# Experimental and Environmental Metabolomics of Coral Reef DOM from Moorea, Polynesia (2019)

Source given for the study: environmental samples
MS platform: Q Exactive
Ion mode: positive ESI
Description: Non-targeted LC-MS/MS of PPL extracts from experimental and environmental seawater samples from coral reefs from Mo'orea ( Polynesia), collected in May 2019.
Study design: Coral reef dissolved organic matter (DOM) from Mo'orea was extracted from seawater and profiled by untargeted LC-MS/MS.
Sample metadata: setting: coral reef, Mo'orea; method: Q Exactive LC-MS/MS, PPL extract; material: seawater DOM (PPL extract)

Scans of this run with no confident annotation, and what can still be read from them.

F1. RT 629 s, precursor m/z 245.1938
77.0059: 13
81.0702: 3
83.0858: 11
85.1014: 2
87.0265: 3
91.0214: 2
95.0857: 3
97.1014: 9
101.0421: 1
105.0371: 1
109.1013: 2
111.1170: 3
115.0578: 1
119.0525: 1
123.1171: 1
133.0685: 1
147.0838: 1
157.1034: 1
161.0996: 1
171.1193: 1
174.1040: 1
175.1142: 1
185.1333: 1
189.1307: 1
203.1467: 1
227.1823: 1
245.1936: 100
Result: Likely formula C14H28OS ([M+H]+, ion C14H29OS+).
Peaks:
77.0059: C2H5OS+
81.0702: C6H9+
83.0858: C6H11+
85.1014: C6H13+
87.0265: C4H7S+
91.0214: C3H7OS+
95.0857: C7H11+
97.1014: C7H13+
101.0421: C5H9S+
105.0371: C4H9OS+
109.1013: C8H13+
111.1170: C8H15+
115.0578: C6H11S+
119.0525: C5H11OS+
123.1171: C9H15+
133.0685: C6H13OS+
147.0838: C7H15OS+ loss of C7H14
161.0996: C8H17OS+ loss of C6H12
189.1307: C10H21OS+ loss of C4H8
203.1467: C11H23OS+ loss of C3H6
227.1823: C14H27S+ loss of H2O
245.1936: C14H29OS+ (precursor)

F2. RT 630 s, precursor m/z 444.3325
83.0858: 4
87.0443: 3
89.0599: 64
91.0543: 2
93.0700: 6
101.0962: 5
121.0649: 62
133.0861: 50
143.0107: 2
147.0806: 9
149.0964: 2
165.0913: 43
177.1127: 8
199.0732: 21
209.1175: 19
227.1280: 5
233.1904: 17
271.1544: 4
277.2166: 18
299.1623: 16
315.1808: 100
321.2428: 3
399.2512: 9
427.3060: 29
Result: Likely CC(C)(C)CC(C)(C)c1ccc(OCCOCCOCCOCCOCCO)cc1 (C24H42O6, [M+NH4]+). Class: Benzene and substituted derivatives.
Chance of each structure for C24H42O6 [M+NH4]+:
75% CC(C)(C)CC(C)(C)c1ccc(OCCOCCOCCOCCOCCO)cc1
25% something else
Peaks:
83.0858: C6H11+
93.0700: C7H9+
101.0962: C6H13O+
121.0649: C8H9O+
147.0806: C10H11O+
165.0913: C10H13O2+
209.1175: C12H17O3+
227.1280: C12H19O4+
233.1904: C16H25O+ from *CCOc1ccc(C(C)(C)CC(C)(C)C)cc1
315.1808: C16H27O6+ from *c1ccc(OCCOCCOCCOCCOCCO)cc1
427.3060: C24H43O6+ loss of NH3

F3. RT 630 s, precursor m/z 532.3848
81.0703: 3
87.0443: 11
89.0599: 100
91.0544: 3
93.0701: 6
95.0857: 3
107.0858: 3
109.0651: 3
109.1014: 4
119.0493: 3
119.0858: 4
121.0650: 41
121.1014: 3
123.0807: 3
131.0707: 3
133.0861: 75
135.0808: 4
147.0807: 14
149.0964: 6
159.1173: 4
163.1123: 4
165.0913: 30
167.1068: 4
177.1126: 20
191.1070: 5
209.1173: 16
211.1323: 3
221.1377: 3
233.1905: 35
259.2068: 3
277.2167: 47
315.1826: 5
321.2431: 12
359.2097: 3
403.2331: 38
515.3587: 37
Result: Likely CC(C)(C)CC(C)(C)c1ccc(OCCOCCOCCOCCOCCOCCOCCO)cc1 (C28H50O8, [M+NH4]+).
Chance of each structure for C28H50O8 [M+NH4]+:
74% CC(C)(C)CC(C)(C)c1ccc(OCCOCCOCCOCCOCCOCCOCCO)cc1
26% something else
Peaks:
87.0443: C4H7O2+
93.0701: C7H9+
121.0650: C8H9O+
135.0808: C9H11O+
147.0807: C10H11O+
149.0964: C10H13O+
165.0913: C10H13O2+
191.1070: C12H15O2+
209.1173: C12H17O3+
233.1905: C16H25O+ from *CCOc1ccc(C(C)(C)CC(C)(C)C)cc1
277.2167: C18H29O2+ from *CCOCCOc1ccc(C(C)(C)CC(C)(C)C)cc1
403.2331: C20H35O8+ from *c1ccc(OCCOCCOCCOCCOCCOCCOCCO)cc1
515.3587: C28H51O8+ loss of NH3

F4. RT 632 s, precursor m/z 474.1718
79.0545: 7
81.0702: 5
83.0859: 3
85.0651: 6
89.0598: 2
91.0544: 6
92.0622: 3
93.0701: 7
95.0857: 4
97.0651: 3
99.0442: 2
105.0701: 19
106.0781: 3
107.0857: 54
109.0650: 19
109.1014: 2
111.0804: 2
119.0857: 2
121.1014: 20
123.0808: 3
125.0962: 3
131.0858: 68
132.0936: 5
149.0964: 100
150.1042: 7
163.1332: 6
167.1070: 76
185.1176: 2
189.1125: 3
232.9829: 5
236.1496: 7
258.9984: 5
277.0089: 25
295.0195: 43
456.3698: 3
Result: Low-mass fragments fit 167.1070 C10H15O2+, 163.1332 C8H19O3+, 149.0964 C10H13O+, 131.0858 C10H11+, 121.1014 C9H13+, 109.0650 C7H9O+, 107.0857 C8H11+, 105.0701 C8H9+, 93.0701 C7H9+, 91.0544 C7H7+, 85.0651 C5H9O+, 81.0702 C6H9+, 79.0545 C6H7+.

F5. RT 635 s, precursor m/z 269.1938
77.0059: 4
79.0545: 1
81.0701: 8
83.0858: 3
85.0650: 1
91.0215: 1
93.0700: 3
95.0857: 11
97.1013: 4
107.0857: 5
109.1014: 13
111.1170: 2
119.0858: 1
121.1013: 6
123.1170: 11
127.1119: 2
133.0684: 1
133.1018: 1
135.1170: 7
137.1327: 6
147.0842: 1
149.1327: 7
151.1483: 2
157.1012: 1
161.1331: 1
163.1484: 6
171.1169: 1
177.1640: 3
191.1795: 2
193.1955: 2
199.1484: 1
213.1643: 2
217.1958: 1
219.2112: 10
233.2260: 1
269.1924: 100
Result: Tentative composition C16H29OS+.
Peaks:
77.0059: C2H5OS+
79.0545: C6H7+
81.0701: C6H9+
83.0858: C6H11+
85.0650: C5H9O+
91.0215: C3H7OS+
93.0700: C7H9+
95.0857: C7H11+
97.1013: C7H13+
107.0857: C8H11+
109.1014: C8H13+
111.1170: C8H15+
119.0858: C9H11+
121.1013: C9H13+
123.1170: C9H15+
127.1119: C8H15O+
133.0684: C6H13OS+
133.1018: C10H13+
135.1170: C10H15+
137.1327: C10H17+
147.0842: C7H15OS+
149.1327: C11H17+
151.1483: C11H19+
161.1331: C12H17+
163.1484: C12H19+
177.1640: C13H21+ loss of C3H8OS
191.1795: C14H23+ loss of C2H6OS
193.1955: C14H25+ loss of C2H4OS
217.1958: C16H25+ loss of H4OS
219.2112: C16H27+ loss of H2OS
269.1924: C16H29OS+ (precursor)

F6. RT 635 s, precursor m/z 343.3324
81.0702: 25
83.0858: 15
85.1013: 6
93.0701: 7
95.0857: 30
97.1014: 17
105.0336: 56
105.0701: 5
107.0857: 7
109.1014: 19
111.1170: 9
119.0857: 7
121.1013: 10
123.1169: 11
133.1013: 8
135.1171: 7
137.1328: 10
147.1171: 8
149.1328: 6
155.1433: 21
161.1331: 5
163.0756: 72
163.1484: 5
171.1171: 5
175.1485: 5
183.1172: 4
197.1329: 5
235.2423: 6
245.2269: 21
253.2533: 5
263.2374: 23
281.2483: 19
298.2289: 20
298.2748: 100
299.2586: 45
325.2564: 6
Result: Candidate ion formulas, none certain: C20H43N2O2+ 0.22. Mass differences fit C2H7N to 298.2748. Low-mass fragments fit 155.1433 C10H19O+, 137.1328 C10H17+, 135.1171 C10H15+, 133.1013 C10H13+, 123.1169 C9H15+, 121.1013 C9H13+, 119.0857 C9H11+, 111.1170 C8H15+, 109.1014 C8H13+, 107.0857 C8H11+, 97.1014 C7H13+, 95.0857 C7H11+, 93.0701 C7H9+, 85.1013 C6H13+, 83.0858 C6H11+, 81.0702 C6H9+.

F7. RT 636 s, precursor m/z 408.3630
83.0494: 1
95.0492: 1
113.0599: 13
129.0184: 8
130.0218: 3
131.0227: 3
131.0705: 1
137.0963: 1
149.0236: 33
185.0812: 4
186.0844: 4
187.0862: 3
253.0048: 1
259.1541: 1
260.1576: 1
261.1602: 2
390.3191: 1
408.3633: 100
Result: Low-mass fragments fit 129.0184 C5H5O4+, 113.0599 C6H9O2+.

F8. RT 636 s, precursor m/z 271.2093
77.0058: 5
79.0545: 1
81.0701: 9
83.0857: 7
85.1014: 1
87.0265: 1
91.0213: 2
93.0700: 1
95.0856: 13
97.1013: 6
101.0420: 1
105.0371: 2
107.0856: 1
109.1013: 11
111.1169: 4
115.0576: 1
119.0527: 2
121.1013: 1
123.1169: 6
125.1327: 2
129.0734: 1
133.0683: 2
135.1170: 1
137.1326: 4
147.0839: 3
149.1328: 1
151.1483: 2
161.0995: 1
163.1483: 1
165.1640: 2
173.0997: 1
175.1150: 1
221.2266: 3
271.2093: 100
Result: Likely formula C16H30OS ([M+H]+, ion C16H31OS+).
Peaks:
77.0058: C2H5OS+
79.0545: C6H7+
81.0701: C6H9+
83.0857: C6H11+
85.1014: C6H13+
87.0265: C4H7S+
91.0213: C3H7OS+
93.0700: C7H9+
95.0856: C7H11+
97.1013: C7H13+
101.0420: C5H9S+
105.0371: C4H9OS+
107.0856: C8H11+
109.1013: C8H13+
111.1169: C8H15+
115.0576: C6H11S+
119.0527: C5H11OS+
121.1013: C9H13+
123.1169: C9H15+
125.1327: C9H17+
129.0734: C7H13S+
133.0683: C6H13OS+
135.1170: C10H15+
137.1326: C10H17+
147.0839: C7H15OS+
149.1328: C11H17+
151.1483: C11H19+
161.0995: C8H17OS+
163.1483: C12H19+
165.1640: C12H21+
175.1150: C9H19OS+ loss of C7H12
221.2266: C16H29+ loss of H2OS
271.2093: C16H31OS+ (precursor)

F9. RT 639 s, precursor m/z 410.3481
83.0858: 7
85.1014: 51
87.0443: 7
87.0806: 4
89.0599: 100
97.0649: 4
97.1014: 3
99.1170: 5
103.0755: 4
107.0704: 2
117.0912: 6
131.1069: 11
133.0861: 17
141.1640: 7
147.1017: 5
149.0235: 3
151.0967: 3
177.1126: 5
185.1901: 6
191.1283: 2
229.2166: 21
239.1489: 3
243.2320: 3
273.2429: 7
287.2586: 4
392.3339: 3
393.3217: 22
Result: [M+NH4]+ of C21H44O6; a weak lead is 2-[2-[2-[2-(2-undecoxyethoxy)ethoxy]ethoxy]ethoxy]ethanol, CCCCCCCCCCCOCCOCCOCCOCCOCCO or something close to it. Class: Organooxygen compounds.
Peaks:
83.0858: C6H11+
85.1014: C6H13+
87.0443: C4H7O2+
87.0806: C5H11O+
99.1170: C7H15+
103.0755: C5H11O2+
117.0912: C6H13O2+
131.1069: C7H15O2+
141.1640: C10H21+
147.1017: C7H15O3+
185.1901: C12H25O+
393.3217: C21H45O6+ loss of NH3

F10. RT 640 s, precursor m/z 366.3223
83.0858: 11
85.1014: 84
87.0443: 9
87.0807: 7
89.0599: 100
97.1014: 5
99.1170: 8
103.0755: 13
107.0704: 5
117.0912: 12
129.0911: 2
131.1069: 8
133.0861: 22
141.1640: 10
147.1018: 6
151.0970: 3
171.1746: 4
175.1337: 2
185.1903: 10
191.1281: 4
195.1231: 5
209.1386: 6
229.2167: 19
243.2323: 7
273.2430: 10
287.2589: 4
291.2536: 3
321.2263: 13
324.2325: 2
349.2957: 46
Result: Mass differences fit NH3 to 349.2957. Low-mass fragments fit 147.1018 C7H15O3+, 141.1640 C10H21+, 133.0861 C6H13O3+, 131.1069 C7H15O2+, 117.0912 C6H13O2+, 103.0755 C5H11O2+, 99.1170 C7H15+, 97.1014 C7H13+, 89.0599 C4H9O2+, 87.0807 C5H11O+, 87.0443 C4H7O2+, 85.1014 C6H13+, 83.0858 C6H11+.

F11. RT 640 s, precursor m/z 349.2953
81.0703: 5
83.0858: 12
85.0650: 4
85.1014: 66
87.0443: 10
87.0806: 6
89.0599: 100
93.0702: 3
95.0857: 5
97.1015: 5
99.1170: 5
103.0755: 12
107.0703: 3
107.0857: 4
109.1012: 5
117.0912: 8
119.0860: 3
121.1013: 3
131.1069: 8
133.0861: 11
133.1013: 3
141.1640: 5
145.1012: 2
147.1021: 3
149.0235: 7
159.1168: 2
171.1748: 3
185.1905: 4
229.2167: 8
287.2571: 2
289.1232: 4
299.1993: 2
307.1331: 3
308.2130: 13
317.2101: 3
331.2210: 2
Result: Likely formula C19H40O5 ([M+H]+, ion C19H41O5+). Class: Organooxygen compounds.
Chance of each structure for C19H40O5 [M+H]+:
8% CCCCCCCCCCOCCOCCOCCOCC(C)O (in silico)
3% CCCCCCCCCCOCC(C)OCCOCCOCCO (in silico)
3% CCCCCCCCCCOCCOCCOCCOCCCO (in silico)
86% something else
Peaks:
81.0703: C6H9+
83.0858: C6H11+
85.0650: C5H9O+
85.1014: C6H13+
87.0443: C4H7O2+
87.0806: C5H11O+
95.0857: C7H11+
97.1015: C7H13+
99.1170: C7H15+
103.0755: C5H11O2+
107.0857: C8H11+
109.1012: C8H13+
117.0912: C6H13O2+
131.1069: C7H15O2+
141.1640: C10H21+
185.1905: C12H25O+
229.2167: C14H29O2+

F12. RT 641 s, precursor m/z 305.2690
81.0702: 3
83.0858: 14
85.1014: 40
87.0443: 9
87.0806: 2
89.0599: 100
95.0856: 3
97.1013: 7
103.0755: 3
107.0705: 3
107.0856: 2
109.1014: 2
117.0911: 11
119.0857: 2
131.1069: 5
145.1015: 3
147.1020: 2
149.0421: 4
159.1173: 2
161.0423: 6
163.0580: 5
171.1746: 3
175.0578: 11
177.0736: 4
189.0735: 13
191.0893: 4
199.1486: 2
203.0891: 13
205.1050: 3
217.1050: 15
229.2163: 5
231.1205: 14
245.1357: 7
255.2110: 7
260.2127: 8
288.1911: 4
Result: Likely formula C17H36O4 ([M+H]+, ion C17H37O4+). Class: Organooxygen compounds. This scan alone may not settle the call.
Peaks:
83.0858: C6H11+
85.1014: C6H13+
87.0443: C4H7O2+
97.1013: C7H13+
117.0911: C6H13O2+
131.1069: C7H15O2+
229.2163: C14H29O2+ loss of C3H8O2

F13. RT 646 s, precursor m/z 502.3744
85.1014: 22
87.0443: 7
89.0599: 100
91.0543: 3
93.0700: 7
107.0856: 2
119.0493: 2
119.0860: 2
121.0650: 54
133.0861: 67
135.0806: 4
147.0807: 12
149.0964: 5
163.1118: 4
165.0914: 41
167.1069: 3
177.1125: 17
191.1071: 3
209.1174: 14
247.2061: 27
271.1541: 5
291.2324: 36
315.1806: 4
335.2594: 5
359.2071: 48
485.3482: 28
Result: [M+NH4]+ of C27H48O7; a weak lead is CCCCCCCCCc1ccc(OCCOCCOCCOCCOCCOCCO)cc1 or something close to it. Class: Benzene and substituted derivatives.
Chance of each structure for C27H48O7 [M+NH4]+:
21% CCCCCCC(C)(C)c1ccc(OCCOCCOCCOCCOCCOCCO)cc1
14% CCCCCCCCCc1ccc(OCCOCCOCCOCCOCCOCCO)cc1
65% something else
Peaks:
85.1014: C6H13+
87.0443: C4H7O2+
93.0700: C7H9+
121.0650: C8H9O+
135.0806: C9H11O+
147.0807: C10H11O+
149.0964: C10H13O+
165.0914: C10H13O2+
209.1174: C12H17O3+
247.2061: C17H27O+
271.1541: C14H23O5+
359.2071: C18H31O7+
485.3482: C27H49O7+ loss of NH3

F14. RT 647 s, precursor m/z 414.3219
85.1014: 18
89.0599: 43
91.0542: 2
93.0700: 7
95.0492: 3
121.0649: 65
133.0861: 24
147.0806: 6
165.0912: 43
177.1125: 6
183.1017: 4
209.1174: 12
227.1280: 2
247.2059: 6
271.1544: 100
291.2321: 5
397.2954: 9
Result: Likely formula C23H40O5 ([M+NH4]+, ion C23H44NO5+).
Chance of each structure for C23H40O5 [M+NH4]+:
30% CCCCCCC(C)(C)c1ccc(OCCOCCOCCOCCO)cc1
70% something else
Peaks:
85.1014: C6H13+
93.0700: C7H9+
121.0649: C8H9O+
147.0806: C10H11O+
165.0912: C10H13O2+
183.1017: C10H15O3+
209.1174: C12H17O3+
271.1544: C14H23O5+
397.2954: C23H41O5+ loss of NH3

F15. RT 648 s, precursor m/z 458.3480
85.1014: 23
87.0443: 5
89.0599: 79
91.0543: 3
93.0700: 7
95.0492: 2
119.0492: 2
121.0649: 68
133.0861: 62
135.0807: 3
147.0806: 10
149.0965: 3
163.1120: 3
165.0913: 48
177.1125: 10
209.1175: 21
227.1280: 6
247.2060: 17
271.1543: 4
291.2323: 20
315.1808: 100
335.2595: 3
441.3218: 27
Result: [M+NH4]+ of C25H44O6; a weak lead is CCCCCCCCCc1ccc(OCCOCCOCCOCCOCCO)cc1 or something close to it. Class: Benzene and substituted derivatives.
Chance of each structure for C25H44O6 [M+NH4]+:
28% CCCCCCC(C)(C)c1ccc(OCCOCCOCCOCCOCCO)cc1
14% CCCCCCCCCc1ccc(OCCOCCOCCOCCOCCO)cc1
58% something else
Peaks:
85.1014: C6H13+
87.0443: C4H7O2+
93.0700: C7H9+
121.0649: C8H9O+
147.0806: C10H11O+
165.0913: C10H13O2+
209.1175: C12H17O3+
227.1280: C12H19O4+
247.2060: C17H27O+
271.1543: C14H23O5+
315.1808: C16H27O6+
441.3218: C25H45O6+ loss of NH3
